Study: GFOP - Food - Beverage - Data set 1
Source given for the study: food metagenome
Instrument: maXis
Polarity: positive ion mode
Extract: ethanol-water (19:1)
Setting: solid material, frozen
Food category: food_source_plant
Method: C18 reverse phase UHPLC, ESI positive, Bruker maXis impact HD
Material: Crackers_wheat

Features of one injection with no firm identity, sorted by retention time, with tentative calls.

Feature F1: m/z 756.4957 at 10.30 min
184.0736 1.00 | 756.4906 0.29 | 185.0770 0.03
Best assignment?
A weak lead: PC 36:8, C44H72NO8P, [M+H-H2O]+. A better scan would help confirm this. Confidence 0.70.
Peak formulas, by exact mass: 184.0736 = C5H15NO4P+ | 756.4906 = C44H71NO7P+ precursor

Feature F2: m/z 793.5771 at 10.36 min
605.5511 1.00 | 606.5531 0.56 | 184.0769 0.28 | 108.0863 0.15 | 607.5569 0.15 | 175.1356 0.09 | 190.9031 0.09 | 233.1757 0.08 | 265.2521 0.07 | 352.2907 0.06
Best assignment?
Ion formula probably C44H83NaO8P+. This ion alone may not settle the call. Confidence 0.77.
Peak formulas, by exact mass: 233.1757 = C12H25O4+ | 265.2521 = C18H33O+ | 605.5511 = C39H73O4+ loss of C5H10NaO4P

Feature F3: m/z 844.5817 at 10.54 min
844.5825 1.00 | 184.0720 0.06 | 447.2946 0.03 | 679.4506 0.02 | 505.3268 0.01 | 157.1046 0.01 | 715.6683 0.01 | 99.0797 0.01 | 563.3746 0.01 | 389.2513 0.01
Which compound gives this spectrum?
Ion formula probably C49H83NO8P+. A better scan would help confirm this. Confidence 0.72.
Peak formulas, by exact mass: 99.0797 = C6H11O+ | 184.0720 = C9H12O4+• | 505.3268 = C26H50O7P+ | 563.3746 = C36H51O5+ | 844.5825 = C49H83NO8P+ precursor

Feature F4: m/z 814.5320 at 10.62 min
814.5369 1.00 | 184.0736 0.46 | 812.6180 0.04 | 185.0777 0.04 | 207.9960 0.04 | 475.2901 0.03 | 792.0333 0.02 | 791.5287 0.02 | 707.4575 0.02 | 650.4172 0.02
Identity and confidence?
Ion formula probably C45H78NNaO8P+. This ion alone may not settle the call. Confidence 0.72.

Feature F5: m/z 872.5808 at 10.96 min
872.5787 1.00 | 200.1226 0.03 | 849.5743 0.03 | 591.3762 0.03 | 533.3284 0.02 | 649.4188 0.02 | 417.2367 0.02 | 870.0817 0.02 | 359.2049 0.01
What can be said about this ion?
Ion formula probably C50H83NO9P+. A better scan would help confirm this.

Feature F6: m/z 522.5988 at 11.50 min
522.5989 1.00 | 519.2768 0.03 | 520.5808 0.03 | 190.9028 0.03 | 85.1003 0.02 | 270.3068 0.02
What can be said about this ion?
Ion formula probably C36H76N+.

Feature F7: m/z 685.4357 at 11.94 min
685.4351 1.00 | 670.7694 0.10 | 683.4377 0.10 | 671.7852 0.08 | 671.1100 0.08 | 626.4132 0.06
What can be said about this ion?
Ion formula C42H63NaO4P+; adduct and structure open. This ion alone may not settle the call.

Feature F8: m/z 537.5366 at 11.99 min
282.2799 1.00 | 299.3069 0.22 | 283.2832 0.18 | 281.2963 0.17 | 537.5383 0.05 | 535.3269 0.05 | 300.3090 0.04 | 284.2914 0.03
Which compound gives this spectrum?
[M+H]+ of C34H68N2O2; a weak lead is N-[2-(hexadecanoylamino)ethyl]hexadecanamide, CCCCCCCCCCCCCCCC(=O)NCCNC(=O)CCCCCCCCCCCCCCC or something close to it. Class: Fatty Acyls. Confidence 0.68.
Possible structures for C34H68N2O2 [M+H]+ (probability): N-[2-(hexadecanoylamino)ethyl]hexadecanamide, CCCCCCCCCCCCCCCC(=O)NCCNC(=O)CCCCCCCCCCCCCCC, p=0.68 | not listed, p=0.32
Peak formulas, by exact mass: 281.2963 = C18H37N2+ | 282.2799 = C18H36NO+ | 299.3069 = C18H39N2O+ | 537.5383 = C34H69N2O2+ precursor

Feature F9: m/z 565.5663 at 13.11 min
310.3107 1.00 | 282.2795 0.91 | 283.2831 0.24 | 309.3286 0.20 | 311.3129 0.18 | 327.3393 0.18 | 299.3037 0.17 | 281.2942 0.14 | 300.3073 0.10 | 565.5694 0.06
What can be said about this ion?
Ion formula probably C36H73N2O2+. A better scan would help confirm this. Confidence 0.78.
Possible structures for C36H72N2O2 [M+H]+ (probability): N-[2-(hexadecanoylamino)ethyl]octadecanamide, CCCCCCCCCCCCCCCCCC(=O)NCCNC(=O)CCCCCCCCCCCCCCC, p=0.19 | N-[4-(hexadecanoylamino)butyl]hexadecanamide, CCCCCCCCCCCCCCCC(=O)NCCCCNC(=O)CCCCCCCCCCCCCCC, p=0.11 | not listed, p=0.70
Peak formulas, by exact mass: 281.2942 = C18H37N2+ | 282.2795 = C18H36NO+ | 310.3107 = C20H40NO+ | 565.5694 = C36H73N2O2+ precursor

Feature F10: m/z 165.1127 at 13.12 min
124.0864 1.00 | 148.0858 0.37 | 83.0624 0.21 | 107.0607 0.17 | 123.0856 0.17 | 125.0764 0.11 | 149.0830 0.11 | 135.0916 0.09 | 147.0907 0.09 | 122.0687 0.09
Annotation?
Ion formula probably C8H13N4+. This ion alone may not settle the call. Confidence 0.87.
Peak formulas, by exact mass: 107.0607 = C6H7N2+ loss of C2H6N2 | 124.0864 = C6H10N3+ loss of C2H3N | 149.0830 = C7H9N4+ loss of CH4

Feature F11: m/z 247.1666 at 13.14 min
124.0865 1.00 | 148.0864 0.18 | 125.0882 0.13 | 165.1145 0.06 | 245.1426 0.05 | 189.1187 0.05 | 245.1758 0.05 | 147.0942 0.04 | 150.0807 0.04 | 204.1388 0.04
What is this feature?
Ion formula probably C12H19N6+. This spectrum alone may not be enough to confirm it. Confidence 0.65.
Peak formulas, by exact mass: 124.0865 = C6H10N3+ loss of C6H9N3 | 148.0864 = C8H10N3+ loss of C4H9N3

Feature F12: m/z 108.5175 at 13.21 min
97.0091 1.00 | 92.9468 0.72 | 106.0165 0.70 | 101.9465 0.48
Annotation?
Reads as inorganic or metal-containing ion. A better scan would help confirm this. Confidence 0.78.

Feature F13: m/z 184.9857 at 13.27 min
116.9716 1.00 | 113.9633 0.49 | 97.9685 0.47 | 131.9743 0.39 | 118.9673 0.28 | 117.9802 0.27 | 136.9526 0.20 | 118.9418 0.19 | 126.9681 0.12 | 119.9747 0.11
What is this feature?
Reads as inorganic or metal-containing ion. A better scan would help confirm this. Confidence 0.78.

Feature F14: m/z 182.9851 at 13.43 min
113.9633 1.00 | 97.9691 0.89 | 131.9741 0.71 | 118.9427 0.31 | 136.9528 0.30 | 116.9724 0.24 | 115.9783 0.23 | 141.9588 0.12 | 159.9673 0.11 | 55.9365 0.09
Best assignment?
Reads as inorganic or metal-containing ion. Confidence 0.80.
